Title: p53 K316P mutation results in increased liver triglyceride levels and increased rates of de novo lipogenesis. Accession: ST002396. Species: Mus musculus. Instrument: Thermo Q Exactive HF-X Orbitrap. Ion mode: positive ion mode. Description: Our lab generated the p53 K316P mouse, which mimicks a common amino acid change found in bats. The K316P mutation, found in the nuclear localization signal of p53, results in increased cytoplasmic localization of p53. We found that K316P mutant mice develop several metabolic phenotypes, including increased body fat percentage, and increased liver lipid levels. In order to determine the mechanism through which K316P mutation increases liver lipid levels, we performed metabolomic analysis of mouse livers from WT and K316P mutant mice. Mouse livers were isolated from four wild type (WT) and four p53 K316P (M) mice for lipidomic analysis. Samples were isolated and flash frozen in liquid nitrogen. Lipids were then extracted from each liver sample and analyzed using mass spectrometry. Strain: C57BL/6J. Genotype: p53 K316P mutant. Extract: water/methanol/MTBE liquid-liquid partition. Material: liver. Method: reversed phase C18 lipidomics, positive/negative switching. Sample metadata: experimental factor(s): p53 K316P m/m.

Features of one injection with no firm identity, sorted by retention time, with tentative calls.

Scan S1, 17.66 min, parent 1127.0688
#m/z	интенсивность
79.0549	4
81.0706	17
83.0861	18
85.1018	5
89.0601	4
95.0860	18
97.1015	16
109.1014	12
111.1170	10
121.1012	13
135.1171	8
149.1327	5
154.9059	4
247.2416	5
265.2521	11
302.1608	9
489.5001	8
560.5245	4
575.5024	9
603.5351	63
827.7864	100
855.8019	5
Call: Ion formula probably C73H140NO6+.
Annotated peaks: m/z 827.7864 C55H103O4+; m/z 302.1608 C14H24NO6+; m/z 149.1327 C11H17+; m/z 135.1171 C10H15+; m/z 121.1012 C9H13+; m/z 111.1170 C8H15+; m/z 109.1014 C8H13+; m/z 97.1015 C7H13+; m/z 95.0860 C7H11+; m/z 85.1018 C6H13+; m/z 83.0861 C6H11+; m/z 81.0706 C6H9+; m/z 79.0549 C6H7+

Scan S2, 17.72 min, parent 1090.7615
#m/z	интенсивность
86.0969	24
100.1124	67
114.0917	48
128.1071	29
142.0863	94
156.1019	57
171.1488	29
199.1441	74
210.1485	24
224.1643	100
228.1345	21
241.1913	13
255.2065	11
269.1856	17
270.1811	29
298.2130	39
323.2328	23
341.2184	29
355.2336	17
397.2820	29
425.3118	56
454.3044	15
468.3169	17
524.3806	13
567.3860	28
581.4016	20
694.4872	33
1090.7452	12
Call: C55H100N11O11+; most likely C55H99N11O11 as [M+H]+. No structure assigned. (p = 0.78).
Chance of each structure for C55H99N11O11 [M+H]+: CCC1NC(=O)CN(C)C(=O)C(C(C)C)N(C)C(=O)C(CC(C)C)N(C)C(=O)C(CC(C)C)N(C)C(=O)C(C)NC(=O)C(C)NC(=O)C(CC(C)C)N(C)C(=O)C(C(C)C)NC(=O)C(CC(C)C)N(C)C(=O)CN(C)C1=O 0.17; not listed 0.83
Annotated peaks: m/z 298.2130 C15H28N3O3+; m/z 269.1856 C12H23N5O2+•; m/z 241.1913 C13H25N2O2+; m/z 228.1345 C10H18N3O3+; m/z 224.1643 C11H20N4O+•; m/z 210.1485 C10H18N4O+•; m/z 199.1441 C10H19N2O2+; m/z 156.1019 C8H14NO2+; m/z 142.0863 C7H12NO2+; m/z 128.1071 C7H14NO+; m/z 114.0917 C6H12NO+; m/z 100.1124 C6H14N+; m/z 86.0969 C5H12N+

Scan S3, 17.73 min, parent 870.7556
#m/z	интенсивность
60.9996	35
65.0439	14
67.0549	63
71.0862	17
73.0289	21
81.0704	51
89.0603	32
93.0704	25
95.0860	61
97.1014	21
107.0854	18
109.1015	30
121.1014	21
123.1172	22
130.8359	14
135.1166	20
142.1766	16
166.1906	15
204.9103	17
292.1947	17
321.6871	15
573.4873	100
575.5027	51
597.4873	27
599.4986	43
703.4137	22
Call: Ion formula C55H100NO6+; adduct and structure open. Class: Glycerolipids. A better scan would help confirm this. (p = 0.98).
Annotated peaks: m/z 135.1166 C10H15+; m/z 123.1172 C9H15+; m/z 121.1014 C9H13+; m/z 109.1015 C8H13+; m/z 107.0854 C8H11+; m/z 97.1014 C7H13+; m/z 95.0860 C7H11+; m/z 93.0704 C7H9+; m/z 81.0704 C6H9+; m/z 73.0289 C3H5O2+; m/z 71.0862 C5H11+; m/z 67.0549 C5H7+

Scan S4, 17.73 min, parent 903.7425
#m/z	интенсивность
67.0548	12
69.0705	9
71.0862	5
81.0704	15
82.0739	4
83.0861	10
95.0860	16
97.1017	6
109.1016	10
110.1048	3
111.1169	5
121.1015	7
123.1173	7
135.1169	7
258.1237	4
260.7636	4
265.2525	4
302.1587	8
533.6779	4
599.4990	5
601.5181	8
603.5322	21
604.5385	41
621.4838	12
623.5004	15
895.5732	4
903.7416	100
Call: Ion formula probably C57H100NaO6+. (p = 0.75).
Annotated peaks: m/z 903.7416 C57H100NaO6+ (precursor); m/z 603.5322 C37H72NaO4+; m/z 601.5181 C37H70NaO4+; m/z 265.2525 C18H33O+; m/z 258.1237 C14H19NaO3+•; m/z 135.1169 C10H15+; m/z 123.1173 C9H15+; m/z 121.1015 C9H13+; m/z 111.1169 C8H15+; m/z 109.1016 C8H13+; m/z 97.1017 C7H13+; m/z 95.0860 C7H11+; m/z 83.0861 C6H11+; m/z 81.0704 C6H9+; m/z 71.0862 C5H11+; m/z 69.0705 C5H9+; m/z 67.0548 C5H7+

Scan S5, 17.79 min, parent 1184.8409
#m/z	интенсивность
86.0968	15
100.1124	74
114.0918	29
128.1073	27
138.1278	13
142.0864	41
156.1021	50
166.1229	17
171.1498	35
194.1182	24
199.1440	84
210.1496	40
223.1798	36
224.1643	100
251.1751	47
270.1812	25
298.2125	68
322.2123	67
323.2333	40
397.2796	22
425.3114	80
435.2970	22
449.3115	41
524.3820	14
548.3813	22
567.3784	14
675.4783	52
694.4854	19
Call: [M+H]+ of C62H109N11O11; a weak lead is CC=CCC(C)C=C1C(=O)NC(CC)C(=O)N(C)CC(=O)N(C)C(CC(C)C)C(=O)NC(C(C)C)C(=O)N(C)C(CC(C)C)C(=O)NC(C)C(=O)NC(C)C(=O)N(C)C(CC(C)C)C(=O)N(C)C(CC(C)C)C(=O)N(C)C(C(C)C)C(=O)N1C or something close to it. (p = 0.52).
Chance of each structure: CC=CCC(C)C=C1C(=O)NC(CC)C(=O)N(C)CC(=O)N(C)C(CC(C)C)C(=O)NC(C(C)C)C(=O)N(C)C(CC(C)C)C(=O)NC(C)C(=O)NC(C)C(=O)N(C)C(CC(C)C)C(=O)N(C)C(CC(C)C)C(=O)N(C)C(C(C)C)C(=O)N1C as [M+H]+ 0.21; CC=CCC(C)C1CC(C)C2C(=O)N(C)C1C(=O)NC(CC)C(=O)N(C)CC(=O)N(C)C(CC(C)C)C(=O)NC(C(C)C)C(=O)N(C)C(CC(C)C)C(=O)NC(C)C(=O)NC(C)C(=O)N(C)C(CC(C)C)C(=O)N(C)C(CC(C)C)C(=O)N2C as [M+H]+ 0.05; Isocyclosporin A, CC=CCC(C)C1OC(=O)C(C(C)C)N(C)C(=O)C(CC(C)C)N(C)C(=O)C(CC(C)C)N(C)C(=O)C(C)NC(=O)C(C)NC(=O)C(CC(C)C)N(C)C(=O)C(C(C)C)NC(=O)C(CC(C)C)N(C)C(=O)CN(C)C(=O)C(CC)NC(=O)C1NC as [M+H-H2O]+ 0.03; not listed 0.71
Annotated peaks: m/z 323.2333 C18H31N2O3+; m/z 251.1751 C12H21N5O+•; m/z 224.1643 C11H20N4O+•; m/z 223.1798 C11H21N5+•; m/z 210.1496 C12H20NO2+; m/z 199.1440 C10H19N2O2+; m/z 194.1182 C11H16NO2+; m/z 171.1498 C9H19N2O+; m/z 166.1229 C10H16NO+; m/z 156.1021 C8H14NO2+; m/z 142.0864 C7H12NO2+; m/z 138.1278 C9H16N+; m/z 128.1073 C7H14NO+; m/z 114.0918 C6H12NO+; m/z 100.1124 C6H14N+; m/z 86.0968 C5H12N+

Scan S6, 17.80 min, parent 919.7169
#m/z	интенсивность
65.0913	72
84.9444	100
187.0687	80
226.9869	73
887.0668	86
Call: Ion formula probably C57H100KO6+. This ion alone may not settle the call. Some main peaks are unassigned, so the spectrum may be mixed.

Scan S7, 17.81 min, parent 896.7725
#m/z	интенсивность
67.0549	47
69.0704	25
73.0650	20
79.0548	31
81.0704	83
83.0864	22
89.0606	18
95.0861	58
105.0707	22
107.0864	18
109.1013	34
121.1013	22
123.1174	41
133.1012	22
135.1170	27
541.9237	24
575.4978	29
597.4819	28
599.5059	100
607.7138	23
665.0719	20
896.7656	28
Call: Ion formula probably C57H102NO6+. The spectrum may be mixed.
Annotated peaks: m/z 896.7656 C57H102NO6+ (precursor); m/z 599.5059 C39H67O4+; m/z 135.1170 C10H15+; m/z 133.1012 C10H13+; m/z 123.1174 C9H15+; m/z 121.1013 C9H13+; m/z 109.1013 C8H13+; m/z 107.0864 C8H11+; m/z 105.0707 C8H9+; m/z 95.0861 C7H11+; m/z 83.0864 C6H11+; m/z 81.0704 C6H9+; m/z 79.0548 C6H7+; m/z 73.0650 C4H9O+; m/z 69.0704 C5H9+; m/z 67.0549 C5H7+

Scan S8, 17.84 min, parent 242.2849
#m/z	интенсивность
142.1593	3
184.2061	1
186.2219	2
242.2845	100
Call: [M]+ of C16H36N; probably Tetrabutylammonium, CCCC[N+](CCCC)(CCCC)CCCC or a near isomer. Class: Organonitrogen compounds. (p = 0.88).
Chance of each structure for C16H36N [M]+: Tetrabutylammonium, CCCC[N+](CCCC)(CCCC)CCCC 0.48; not listed 0.52
Annotated peaks: m/z 242.2845 C16H36N+ (precursor); m/z 186.2219 C12H28N+; m/z 184.2061 C12H26N+; m/z 142.1593 C9H20N+

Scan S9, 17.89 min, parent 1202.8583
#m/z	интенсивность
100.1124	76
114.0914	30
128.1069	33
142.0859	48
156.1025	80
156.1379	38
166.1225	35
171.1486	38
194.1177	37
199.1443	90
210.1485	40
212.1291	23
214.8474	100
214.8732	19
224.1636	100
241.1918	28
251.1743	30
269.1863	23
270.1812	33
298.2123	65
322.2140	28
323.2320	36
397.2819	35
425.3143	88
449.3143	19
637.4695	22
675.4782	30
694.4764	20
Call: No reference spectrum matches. No formula scored well. Small ions: 156.1025 C8H14NO2+, 100.1124 C6H14N+.

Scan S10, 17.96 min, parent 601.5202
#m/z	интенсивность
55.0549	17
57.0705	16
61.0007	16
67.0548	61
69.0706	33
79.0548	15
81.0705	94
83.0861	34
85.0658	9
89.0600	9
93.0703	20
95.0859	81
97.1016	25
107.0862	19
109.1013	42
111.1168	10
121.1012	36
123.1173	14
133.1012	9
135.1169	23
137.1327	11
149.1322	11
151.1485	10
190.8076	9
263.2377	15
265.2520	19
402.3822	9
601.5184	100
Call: C39H69O4+; most likely C39H70O5 as [M+H-H2O]+. No structure assigned. Class: Glycerolipids. (p = 0.89).
Annotated peaks: m/z 601.5184 C39H69O4+ (precursor); m/z 263.2377 C18H31O+; m/z 151.1485 C11H19+; m/z 149.1322 C11H17+; m/z 137.1327 C10H17+; m/z 135.1169 C10H15+; m/z 133.1012 C10H13+; m/z 123.1173 C9H15+; m/z 121.1012 C9H13+; m/z 111.1168 C8H15+; m/z 109.1013 C8H13+; m/z 107.0862 C8H11+; m/z 97.1016 C7H13+; m/z 95.0859 C7H11+; m/z 93.0703 C7H9+; m/z 85.0658 C5H9O+; m/z 83.0861 C6H11+; m/z 81.0705 C6H9+; m/z 79.0548 C6H7+; m/z 69.0706 C5H9+; m/z 67.0548 C5H7+; m/z 57.0705 C4H9+; m/z 55.0549 C4H7+

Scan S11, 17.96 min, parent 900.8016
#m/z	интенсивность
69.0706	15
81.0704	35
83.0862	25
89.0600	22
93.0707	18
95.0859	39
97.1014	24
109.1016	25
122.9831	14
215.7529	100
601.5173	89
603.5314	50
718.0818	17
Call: Ion formula C57H106NO6+; adduct and structure open.

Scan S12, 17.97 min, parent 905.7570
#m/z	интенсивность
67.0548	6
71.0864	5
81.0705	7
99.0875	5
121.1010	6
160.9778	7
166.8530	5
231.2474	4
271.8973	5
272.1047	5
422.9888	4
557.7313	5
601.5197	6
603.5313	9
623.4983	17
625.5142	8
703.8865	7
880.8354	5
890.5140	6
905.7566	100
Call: Ion formula C57H102NaO6+; adduct and structure open. This ion alone may not settle the call.

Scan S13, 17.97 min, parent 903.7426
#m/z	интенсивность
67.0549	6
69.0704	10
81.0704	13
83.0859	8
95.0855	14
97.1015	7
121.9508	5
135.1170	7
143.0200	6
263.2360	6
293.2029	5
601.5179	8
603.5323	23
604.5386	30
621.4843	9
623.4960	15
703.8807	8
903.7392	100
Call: Ion formula probably C57H100NaO6+. Class: Glycerolipids. (p = 0.81).
Annotated peaks: m/z 903.7392 C57H100NaO6+ (precursor); m/z 603.5323 C37H72NaO4+; m/z 601.5179 C37H70NaO4+; m/z 263.2360 C16H32NaO+; m/z 135.1170 C10H15+; m/z 97.1015 C7H13+; m/z 95.0855 C7H11+; m/z 83.0859 C6H11+; m/z 81.0704 C6H9+; m/z 69.0704 C5H9+; m/z 67.0549 C5H7+

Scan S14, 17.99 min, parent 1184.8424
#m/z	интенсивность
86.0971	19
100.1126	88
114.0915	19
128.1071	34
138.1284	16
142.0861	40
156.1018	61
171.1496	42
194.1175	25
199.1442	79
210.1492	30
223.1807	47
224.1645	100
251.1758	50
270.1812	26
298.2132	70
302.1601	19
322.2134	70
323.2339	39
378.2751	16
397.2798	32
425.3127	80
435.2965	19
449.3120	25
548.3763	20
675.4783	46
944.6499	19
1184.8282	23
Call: [M+H]+ of C62H109N11O11; a weak lead is CC=CCC(C)C=C1C(=O)NC(CC)C(=O)N(C)CC(=O)N(C)C(CC(C)C)C(=O)NC(C(C)C)C(=O)N(C)C(CC(C)C)C(=O)NC(C)C(=O)NC(C)C(=O)N(C)C(CC(C)C)C(=O)N(C)C(CC(C)C)C(=O)N(C)C(C(C)C)C(=O)N1C or something close to it. (p = 0.52).
Chance of each structure: CC=CCC(C)C=C1C(=O)NC(CC)C(=O)N(C)CC(=O)N(C)C(CC(C)C)C(=O)NC(C(C)C)C(=O)N(C)C(CC(C)C)C(=O)NC(C)C(=O)NC(C)C(=O)N(C)C(CC(C)C)C(=O)N(C)C(CC(C)C)C(=O)N(C)C(C(C)C)C(=O)N1C as [M+H]+ 0.21; CC=CCC(C)C1CC(C)C2C(=O)N(C)C1C(=O)NC(CC)C(=O)N(C)CC(=O)N(C)C(CC(C)C)C(=O)NC(C(C)C)C(=O)N(C)C(CC(C)C)C(=O)NC(C)C(=O)NC(C)C(=O)N(C)C(CC(C)C)C(=O)N(C)C(CC(C)C)C(=O)N2C as [M+H]+ 0.05; Isocyclosporin A, CC=CCC(C)C1OC(=O)C(C(C)C)N(C)C(=O)C(CC(C)C)N(C)C(=O)C(CC(C)C)N(C)C(=O)C(C)NC(=O)C(C)NC(=O)C(CC(C)C)N(C)C(=O)C(C(C)C)NC(=O)C(CC(C)C)N(C)C(=O)CN(C)C(=O)C(CC)NC(=O)C1NC as [M+H-H2O]+ 0.03; not listed 0.71
Annotated peaks: m/z 323.2339 C18H31N2O3+; m/z 322.2134 C17H28N3O3+; m/z 302.1601 C14H24NO6+; m/z 298.2132 C15H28N3O3+; m/z 251.1758 C14H23N2O2+; m/z 224.1645 C13H22NO2+; m/z 223.1807 C13H23N2O+; m/z 210.1492 C12H20NO2+; m/z 199.1442 C10H19N2O2+; m/z 194.1175 C11H16NO2+; m/z 171.1496 C9H19N2O+; m/z 156.1018 C8H14NO2+; m/z 142.0861 C7H12NO2+; m/z 138.1284 C9H16N+; m/z 128.1071 C7H14NO+; m/z 114.0915 C6H12NO+; m/z 100.1126 C6H14N+; m/z 86.0971 C5H12N+

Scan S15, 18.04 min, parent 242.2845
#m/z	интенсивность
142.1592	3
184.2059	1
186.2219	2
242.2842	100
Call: [M]+ of C16H36N; probably Tetrabutylammonium, CCCC[N+](CCCC)(CCCC)CCCC or a near isomer. Class: Organonitrogen compounds. (p = 0.88).
Chance of each structure for C16H36N [M]+: Tetrabutylammonium, CCCC[N+](CCCC)(CCCC)CCCC 0.48; not listed 0.52
Annotated peaks: m/z 242.2842 C16H36N+ (precursor); m/z 186.2219 C12H28N+; m/z 184.2059 C12H26N+; m/z 142.1592 C9H20N+

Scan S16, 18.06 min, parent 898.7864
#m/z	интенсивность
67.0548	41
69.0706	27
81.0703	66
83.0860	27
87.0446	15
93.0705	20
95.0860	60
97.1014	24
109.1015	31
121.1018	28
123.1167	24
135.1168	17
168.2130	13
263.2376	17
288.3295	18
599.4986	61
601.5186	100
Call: Ion formula C57H104NO6+; adduct and structure open. Class: Glycerolipids. (p = 0.99).
Annotated peaks: m/z 263.2376 C18H31O+; m/z 135.1168 C10H15+; m/z 123.1167 C9H15+; m/z 121.1018 C9H13+; m/z 109.1015 C8H13+; m/z 97.1014 C7H13+; m/z 95.0860 C7H11+; m/z 93.0705 C7H9+; m/z 87.0446 C4H7O2+; m/z 83.0860 C6H11+; m/z 81.0703 C6H9+; m/z 69.0706 C5H9+; m/z 67.0548 C5H7+

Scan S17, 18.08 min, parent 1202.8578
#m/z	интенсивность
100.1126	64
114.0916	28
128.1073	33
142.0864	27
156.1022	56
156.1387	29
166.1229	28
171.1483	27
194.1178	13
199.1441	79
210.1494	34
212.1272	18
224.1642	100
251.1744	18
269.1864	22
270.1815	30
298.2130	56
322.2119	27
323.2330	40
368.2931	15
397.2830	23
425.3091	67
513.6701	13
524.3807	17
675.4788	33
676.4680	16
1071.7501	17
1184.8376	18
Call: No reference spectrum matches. No formula scored well. Small ions: 156.1387 C9H18NO+, 128.1073 C7H14NO+, 114.0916 C6H12NO+, 100.1126 C6H14N+.

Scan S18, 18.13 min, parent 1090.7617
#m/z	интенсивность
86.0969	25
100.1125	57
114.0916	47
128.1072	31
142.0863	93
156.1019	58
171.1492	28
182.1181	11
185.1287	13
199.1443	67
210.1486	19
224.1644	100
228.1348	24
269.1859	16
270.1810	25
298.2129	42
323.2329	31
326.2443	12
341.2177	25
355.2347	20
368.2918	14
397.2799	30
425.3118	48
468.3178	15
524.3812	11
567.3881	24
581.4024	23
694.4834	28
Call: C55H100N11O11+; most likely C55H99N11O11 as [M+H]+. No structure assigned. (p = 0.78).
Chance of each structure for C55H99N11O11 [M+H]+: CCC1NC(=O)CN(C)C(=O)C(C(C)C)N(C)C(=O)C(CC(C)C)N(C)C(=O)C(CC(C)C)N(C)C(=O)C(C)NC(=O)C(C)NC(=O)C(CC(C)C)N(C)C(=O)C(C(C)C)NC(=O)C(CC(C)C)N(C)C(=O)CN(C)C1=O 0.17; not listed 0.83
Annotated peaks: m/z 368.2918 C20H38N3O3+; m/z 326.2443 C17H32N3O3+; m/z 298.2129 C15H28N3O3+; m/z 270.1810 C11H22N6O2+•; m/z 228.1348 C10H18N3O3+; m/z 210.1486 C10H18N4O+•; m/z 199.1443 C10H19N2O2+; m/z 185.1287 C9H17N2O2+; m/z 182.1181 C10H16NO2+; m/z 171.1492 C9H19N2O+; m/z 156.1019 C8H14NO2+; m/z 142.0863 C7H12NO2+; m/z 128.1072 C7H14NO+; m/z 114.0916 C6H12NO+; m/z 100.1125 C6H14N+; m/z 86.0969 C5H12N+

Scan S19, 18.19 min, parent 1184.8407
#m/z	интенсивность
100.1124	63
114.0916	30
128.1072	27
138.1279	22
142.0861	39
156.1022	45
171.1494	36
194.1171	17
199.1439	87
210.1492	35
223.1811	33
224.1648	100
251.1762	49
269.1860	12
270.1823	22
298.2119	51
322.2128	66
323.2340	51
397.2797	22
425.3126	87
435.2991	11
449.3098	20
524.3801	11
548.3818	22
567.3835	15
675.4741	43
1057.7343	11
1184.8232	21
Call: [M+H]+ of C62H109N11O11; a weak lead is CC=CCC(C)C=C1C(=O)NC(CC)C(=O)N(C)CC(=O)N(C)C(CC(C)C)C(=O)NC(C(C)C)C(=O)N(C)C(CC(C)C)C(=O)NC(C)C(=O)NC(C)C(=O)N(C)C(CC(C)C)C(=O)N(C)C(CC(C)C)C(=O)N(C)C(C(C)C)C(=O)N1C or something close to it. (p = 0.52).
Chance of each structure: CC=CCC(C)C=C1C(=O)NC(CC)C(=O)N(C)CC(=O)N(C)C(CC(C)C)C(=O)NC(C(C)C)C(=O)N(C)C(CC(C)C)C(=O)NC(C)C(=O)NC(C)C(=O)N(C)C(CC(C)C)C(=O)N(C)C(CC(C)C)C(=O)N(C)C(C(C)C)C(=O)N1C as [M+H]+ 0.21; CC=CCC(C)C1CC(C)C2C(=O)N(C)C1C(=O)NC(CC)C(=O)N(C)CC(=O)N(C)C(CC(C)C)C(=O)NC(C(C)C)C(=O)N(C)C(CC(C)C)C(=O)NC(C)C(=O)NC(C)C(=O)N(C)C(CC(C)C)C(=O)N(C)C(CC(C)C)C(=O)N2C as [M+H]+ 0.05; Isocyclosporin A, CC=CCC(C)C1OC(=O)C(C(C)C)N(C)C(=O)C(CC(C)C)N(C)C(=O)C(CC(C)C)N(C)C(=O)C(C)NC(=O)C(C)NC(=O)C(CC(C)C)N(C)C(=O)C(C(C)C)NC(=O)C(CC(C)C)N(C)C(=O)CN(C)C(=O)C(CC)NC(=O)C1NC as [M+H-H2O]+ 0.03; not listed 0.71
Annotated peaks: m/z 323.2340 C18H31N2O3+; m/z 322.2128 C17H28N3O3+; m/z 270.1823 C13H24N3O3+; m/z 251.1762 C14H23N2O2+; m/z 224.1648 C13H22NO2+; m/z 223.1811 C13H23N2O+; m/z 210.1492 C12H20NO2+; m/z 194.1171 C9H14N4O+•; m/z 171.1494 C9H19N2O+; m/z 156.1022 C8H14NO2+; m/z 142.0861 C7H12NO2+; m/z 138.1279 C9H16N+; m/z 128.1072 C7H14NO+; m/z 114.0916 C6H12NO+; m/z 100.1124 C6H14N+
